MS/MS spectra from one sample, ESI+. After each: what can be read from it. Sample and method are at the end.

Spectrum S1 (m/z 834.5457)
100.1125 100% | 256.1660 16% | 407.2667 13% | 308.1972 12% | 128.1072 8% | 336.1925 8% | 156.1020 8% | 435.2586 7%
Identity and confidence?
Fragments with one fitting formula: 156.1020 C8H14NO2+, 128.1072 C7H14NO+, 100.1125 C6H14N+. Formula: undetermined. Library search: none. It comes off at 5.0 min.

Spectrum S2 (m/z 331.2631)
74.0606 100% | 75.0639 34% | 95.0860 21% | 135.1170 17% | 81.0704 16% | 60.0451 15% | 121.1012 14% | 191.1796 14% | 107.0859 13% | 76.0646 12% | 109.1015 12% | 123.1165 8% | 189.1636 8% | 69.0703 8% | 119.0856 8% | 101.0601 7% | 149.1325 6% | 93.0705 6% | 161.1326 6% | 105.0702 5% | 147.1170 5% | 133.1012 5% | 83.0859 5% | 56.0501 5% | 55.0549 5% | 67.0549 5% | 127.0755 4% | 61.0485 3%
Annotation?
Fragments with one fitting formula: 161.1326 C12H17+, 149.1325 C11H17+, 147.1170 C11H15+, 135.1170 C10H15+, 123.1165 C9H15+, 119.0856 C9H11+, 109.1015 C8H13+, 107.0859 C8H11+, 105.0702 C8H9+, 101.0601 C5H9O2+, 95.0860 C7H11+, 93.0705 C7H9+, 81.0704 C6H9+, 74.0606 C3H8NO+, 69.0703 C5H9+. Formula: undetermined. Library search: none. It comes off at 5.2 min.

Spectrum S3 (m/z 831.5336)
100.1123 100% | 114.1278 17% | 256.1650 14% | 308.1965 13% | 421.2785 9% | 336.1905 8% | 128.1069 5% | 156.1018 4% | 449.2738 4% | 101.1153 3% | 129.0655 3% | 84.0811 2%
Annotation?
Fragments with one fitting formula: 128.1069 C7H14NO+, 114.1278 C7H16N+, 100.1123 C6H14N+. Formula: undetermined. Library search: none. It comes off at 5.3 min.

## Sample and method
Organism: Euphorbiaceae
Mass spectrometer: Q-Exactive Plus
Preparation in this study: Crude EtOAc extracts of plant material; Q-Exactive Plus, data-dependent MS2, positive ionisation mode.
Extract: ethyl acetate
Material: plant crude extract
Setting: New Caledonia
Method: Q-Exactive Plus, ddMS2, positive mode
Data set: New Caledonian Euphorbiaceae part1
